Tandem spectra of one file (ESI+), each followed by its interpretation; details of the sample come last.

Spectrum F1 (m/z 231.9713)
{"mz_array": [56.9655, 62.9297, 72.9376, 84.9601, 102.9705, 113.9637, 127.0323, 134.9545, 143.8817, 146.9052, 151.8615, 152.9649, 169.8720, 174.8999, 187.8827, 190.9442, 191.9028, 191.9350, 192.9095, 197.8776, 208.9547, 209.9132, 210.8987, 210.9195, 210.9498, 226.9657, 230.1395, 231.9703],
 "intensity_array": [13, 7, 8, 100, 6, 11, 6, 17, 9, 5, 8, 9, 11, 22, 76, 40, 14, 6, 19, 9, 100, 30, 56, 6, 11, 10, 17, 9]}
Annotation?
Reads as inorganic or metal-containing ion. Eluted at 137 s.

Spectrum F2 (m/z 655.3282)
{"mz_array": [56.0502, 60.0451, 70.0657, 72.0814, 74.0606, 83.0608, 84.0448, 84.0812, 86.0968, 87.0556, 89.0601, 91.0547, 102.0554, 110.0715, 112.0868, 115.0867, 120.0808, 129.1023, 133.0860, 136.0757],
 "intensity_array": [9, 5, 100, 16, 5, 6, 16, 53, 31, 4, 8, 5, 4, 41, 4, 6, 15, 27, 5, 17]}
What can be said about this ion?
Fragments with one fitting formula: 133.0860 C6H13O3+, 120.0808 C8H10N+, 115.0867 C5H11N2O+, 110.0715 C5H8N3+, 91.0547 C7H7+, 89.0601 C4H9O2+, 86.0968 C5H12N+, 84.0812 C5H10N+, 84.0448 C4H6NO+, 83.0608 C4H7N2+, 72.0814 C4H10N+, 70.0657 C4H8N+, 56.0502 C3H6N+. Commonly read as 110.0715 (histidine immonium), 86.0968 (leucine or isoleucine immonium), 84.0812 (lysine or pipecolate immonium), though other structures fit. Eluted at 139 s.

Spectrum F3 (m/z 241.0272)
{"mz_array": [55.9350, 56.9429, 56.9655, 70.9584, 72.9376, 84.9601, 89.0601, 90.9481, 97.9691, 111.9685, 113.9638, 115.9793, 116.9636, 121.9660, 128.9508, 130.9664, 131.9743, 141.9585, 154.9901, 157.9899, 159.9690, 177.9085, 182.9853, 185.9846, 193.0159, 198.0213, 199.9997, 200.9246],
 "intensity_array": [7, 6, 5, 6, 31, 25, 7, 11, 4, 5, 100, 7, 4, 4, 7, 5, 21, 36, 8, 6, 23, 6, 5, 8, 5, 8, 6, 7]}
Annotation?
Reads as inorganic or metal-containing ion. Eluted at 145 s.

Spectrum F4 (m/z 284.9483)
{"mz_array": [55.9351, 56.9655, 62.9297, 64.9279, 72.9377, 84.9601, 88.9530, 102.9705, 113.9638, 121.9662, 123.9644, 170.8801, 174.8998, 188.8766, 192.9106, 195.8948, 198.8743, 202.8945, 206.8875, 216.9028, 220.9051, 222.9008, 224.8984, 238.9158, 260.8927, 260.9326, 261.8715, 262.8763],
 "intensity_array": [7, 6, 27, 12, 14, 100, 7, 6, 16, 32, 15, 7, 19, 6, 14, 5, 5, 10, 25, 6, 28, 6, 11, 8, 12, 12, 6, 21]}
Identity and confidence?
Reads as inorganic or metal-containing ion. Eluted at 139 s.

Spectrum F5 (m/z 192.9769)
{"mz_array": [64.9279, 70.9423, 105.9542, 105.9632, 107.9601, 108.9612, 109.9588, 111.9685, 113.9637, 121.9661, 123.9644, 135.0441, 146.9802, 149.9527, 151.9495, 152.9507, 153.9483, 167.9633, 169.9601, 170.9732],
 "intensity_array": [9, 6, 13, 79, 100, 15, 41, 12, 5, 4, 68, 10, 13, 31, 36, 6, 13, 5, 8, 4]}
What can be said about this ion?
Reads as inorganic or metal-containing ion. Eluted at 142 s.

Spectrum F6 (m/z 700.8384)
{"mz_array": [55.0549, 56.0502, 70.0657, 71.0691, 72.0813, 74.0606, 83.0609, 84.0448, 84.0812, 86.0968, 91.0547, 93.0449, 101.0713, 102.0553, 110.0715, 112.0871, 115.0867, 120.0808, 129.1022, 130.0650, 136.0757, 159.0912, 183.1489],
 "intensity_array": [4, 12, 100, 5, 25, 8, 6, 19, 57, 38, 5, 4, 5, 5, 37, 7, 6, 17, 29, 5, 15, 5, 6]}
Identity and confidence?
Fragments with one fitting formula: 120.0808 C8H10N+, 115.0867 C5H11N2O+, 112.0871 C5H10N3+, 110.0715 C5H8N3+, 86.0968 C5H12N+, 84.0812 C5H10N+, 84.0448 C4H6NO+, 83.0609 C4H7N2+, 74.0606 C3H8NO+, 72.0813 C4H10N+, 70.0657 C4H8N+, 56.0502 C3H6N+. Commonly read as 120.0808 (phenylalanine immonium), 110.0715 (histidine immonium), 86.0968 (leucine or isoleucine immonium), though other structures fit. Eluted at 141 s.

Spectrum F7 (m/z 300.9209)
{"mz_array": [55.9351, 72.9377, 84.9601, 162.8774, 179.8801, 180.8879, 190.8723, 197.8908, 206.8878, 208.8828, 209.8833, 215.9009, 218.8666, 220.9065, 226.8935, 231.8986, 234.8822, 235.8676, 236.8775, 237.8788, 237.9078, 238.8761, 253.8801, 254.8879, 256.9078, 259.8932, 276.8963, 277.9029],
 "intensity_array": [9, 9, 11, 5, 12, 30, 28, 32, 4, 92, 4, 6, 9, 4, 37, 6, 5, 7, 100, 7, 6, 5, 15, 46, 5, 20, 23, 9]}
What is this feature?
Reads as inorganic or metal-containing ion. Eluted at 146 s.

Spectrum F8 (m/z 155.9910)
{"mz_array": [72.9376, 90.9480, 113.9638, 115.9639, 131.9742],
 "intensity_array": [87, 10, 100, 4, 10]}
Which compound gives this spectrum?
Reads as inorganic or metal-containing ion. Eluted at 140 s.

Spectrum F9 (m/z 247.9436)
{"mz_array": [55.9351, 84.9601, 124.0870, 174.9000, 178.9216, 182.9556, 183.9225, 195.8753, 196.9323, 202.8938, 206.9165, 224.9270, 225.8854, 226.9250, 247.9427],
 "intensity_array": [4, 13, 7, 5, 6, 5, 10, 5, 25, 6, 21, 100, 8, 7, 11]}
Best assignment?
Reads as inorganic or metal-containing ion. Eluted at 136 s.

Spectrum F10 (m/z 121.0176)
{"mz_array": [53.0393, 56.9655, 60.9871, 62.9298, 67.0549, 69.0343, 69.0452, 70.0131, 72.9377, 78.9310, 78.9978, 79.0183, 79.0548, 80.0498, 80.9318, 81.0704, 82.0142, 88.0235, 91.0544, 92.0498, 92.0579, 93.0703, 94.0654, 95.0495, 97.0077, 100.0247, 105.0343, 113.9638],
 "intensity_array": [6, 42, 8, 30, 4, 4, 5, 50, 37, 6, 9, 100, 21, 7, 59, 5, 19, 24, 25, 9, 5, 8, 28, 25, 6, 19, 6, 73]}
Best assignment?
Fragments with one fitting formula: 79.0183 C5H3O+, 69.0452 C3H5N2+. Eluted at 145 s.

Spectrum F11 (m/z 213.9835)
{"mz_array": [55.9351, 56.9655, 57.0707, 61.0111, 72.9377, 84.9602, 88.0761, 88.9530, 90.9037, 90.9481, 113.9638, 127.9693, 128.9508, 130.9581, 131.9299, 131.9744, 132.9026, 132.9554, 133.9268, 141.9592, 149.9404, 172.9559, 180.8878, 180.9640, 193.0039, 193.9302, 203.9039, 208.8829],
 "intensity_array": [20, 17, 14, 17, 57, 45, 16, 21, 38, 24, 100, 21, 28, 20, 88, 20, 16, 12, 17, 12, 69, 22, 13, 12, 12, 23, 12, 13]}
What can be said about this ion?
Reads as inorganic or metal-containing ion. Eluted at 147 s.

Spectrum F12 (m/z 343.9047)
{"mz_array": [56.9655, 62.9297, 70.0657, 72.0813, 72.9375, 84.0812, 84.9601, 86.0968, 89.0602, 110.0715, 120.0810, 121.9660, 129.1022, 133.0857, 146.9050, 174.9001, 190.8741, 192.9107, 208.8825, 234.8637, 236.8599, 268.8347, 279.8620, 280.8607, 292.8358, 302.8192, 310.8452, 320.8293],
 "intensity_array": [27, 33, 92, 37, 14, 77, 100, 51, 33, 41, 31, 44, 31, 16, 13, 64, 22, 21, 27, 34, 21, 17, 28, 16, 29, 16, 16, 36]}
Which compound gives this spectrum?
Reads as inorganic or metal-containing ion. Eluted at 137 s.

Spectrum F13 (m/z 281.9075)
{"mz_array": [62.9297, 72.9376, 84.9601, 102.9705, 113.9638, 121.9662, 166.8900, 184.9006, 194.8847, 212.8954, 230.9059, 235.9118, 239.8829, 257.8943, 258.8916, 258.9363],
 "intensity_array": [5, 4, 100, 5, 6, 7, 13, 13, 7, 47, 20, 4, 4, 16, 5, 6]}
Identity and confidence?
Reads as inorganic or metal-containing ion. Eluted at 139 s.

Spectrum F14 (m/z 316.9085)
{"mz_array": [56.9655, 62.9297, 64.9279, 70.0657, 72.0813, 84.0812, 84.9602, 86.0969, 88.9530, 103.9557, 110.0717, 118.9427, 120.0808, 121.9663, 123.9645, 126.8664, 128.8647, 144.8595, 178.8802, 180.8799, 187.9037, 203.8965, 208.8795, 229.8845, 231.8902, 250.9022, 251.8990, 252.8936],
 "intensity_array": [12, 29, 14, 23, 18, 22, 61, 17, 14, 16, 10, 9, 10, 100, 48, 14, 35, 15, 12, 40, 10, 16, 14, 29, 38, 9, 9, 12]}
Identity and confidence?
Reads as inorganic or metal-containing ion. Eluted at 134 s.

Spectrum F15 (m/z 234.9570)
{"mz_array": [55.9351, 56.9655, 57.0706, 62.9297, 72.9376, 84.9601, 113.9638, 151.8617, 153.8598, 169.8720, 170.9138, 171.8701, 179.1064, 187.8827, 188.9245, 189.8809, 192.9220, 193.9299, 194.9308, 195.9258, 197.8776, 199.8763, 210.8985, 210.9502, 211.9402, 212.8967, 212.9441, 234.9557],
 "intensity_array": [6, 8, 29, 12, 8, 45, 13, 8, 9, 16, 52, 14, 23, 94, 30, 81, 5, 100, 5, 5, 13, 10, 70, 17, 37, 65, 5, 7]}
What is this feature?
Reads as inorganic or metal-containing ion. Eluted at 138 s.

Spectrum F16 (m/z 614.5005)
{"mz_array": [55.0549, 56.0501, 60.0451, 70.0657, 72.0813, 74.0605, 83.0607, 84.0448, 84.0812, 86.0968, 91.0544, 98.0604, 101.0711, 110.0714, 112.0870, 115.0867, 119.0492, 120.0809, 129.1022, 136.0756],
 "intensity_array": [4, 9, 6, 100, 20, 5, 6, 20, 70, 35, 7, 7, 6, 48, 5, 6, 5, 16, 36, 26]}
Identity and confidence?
Fragments with one fitting formula: 120.0809 C8H10N+, 115.0867 C5H11N2O+, 110.0714 C5H8N3+, 101.0711 C4H9N2O+, 98.0604 C5H8NO+, 91.0544 C7H7+, 86.0968 C5H12N+, 84.0812 C5H10N+, 84.0448 C4H6NO+, 83.0607 C4H7N2+, 72.0813 C4H10N+, 70.0657 C4H8N+, 60.0451 C2H6NO+, 56.0501 C3H6N+. Commonly read as 120.0809 (phenylalanine immonium), 110.0714 (histidine immonium), 86.0968 (leucine or isoleucine immonium), though other structures fit. Eluted at 138 s.

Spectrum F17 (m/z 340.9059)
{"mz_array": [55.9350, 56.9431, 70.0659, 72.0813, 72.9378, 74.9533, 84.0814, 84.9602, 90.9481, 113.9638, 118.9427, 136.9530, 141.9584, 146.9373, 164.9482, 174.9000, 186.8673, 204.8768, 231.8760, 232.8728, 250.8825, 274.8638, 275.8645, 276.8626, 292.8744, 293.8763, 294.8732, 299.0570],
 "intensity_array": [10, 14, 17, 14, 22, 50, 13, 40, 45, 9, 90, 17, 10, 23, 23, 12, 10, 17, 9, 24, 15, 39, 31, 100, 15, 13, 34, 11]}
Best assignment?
Reads as inorganic or metal-containing ion. Eluted at 146 s.

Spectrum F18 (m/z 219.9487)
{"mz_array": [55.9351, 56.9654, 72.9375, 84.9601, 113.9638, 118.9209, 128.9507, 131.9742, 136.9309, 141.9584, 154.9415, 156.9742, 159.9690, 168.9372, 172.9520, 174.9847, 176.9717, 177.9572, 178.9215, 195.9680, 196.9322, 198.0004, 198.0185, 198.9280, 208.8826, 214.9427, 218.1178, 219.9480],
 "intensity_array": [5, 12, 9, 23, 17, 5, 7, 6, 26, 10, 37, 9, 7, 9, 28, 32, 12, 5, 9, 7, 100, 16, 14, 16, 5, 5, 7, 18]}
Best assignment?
Reads as inorganic or metal-containing ion. Eluted at 138 s.

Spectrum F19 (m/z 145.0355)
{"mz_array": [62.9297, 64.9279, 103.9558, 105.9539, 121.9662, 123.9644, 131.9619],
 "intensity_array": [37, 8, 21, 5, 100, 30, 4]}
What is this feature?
Reads as inorganic or metal-containing ion. Eluted at 142 s.

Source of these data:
Instrument: Q Exactive Plus
Run type: standard
Method: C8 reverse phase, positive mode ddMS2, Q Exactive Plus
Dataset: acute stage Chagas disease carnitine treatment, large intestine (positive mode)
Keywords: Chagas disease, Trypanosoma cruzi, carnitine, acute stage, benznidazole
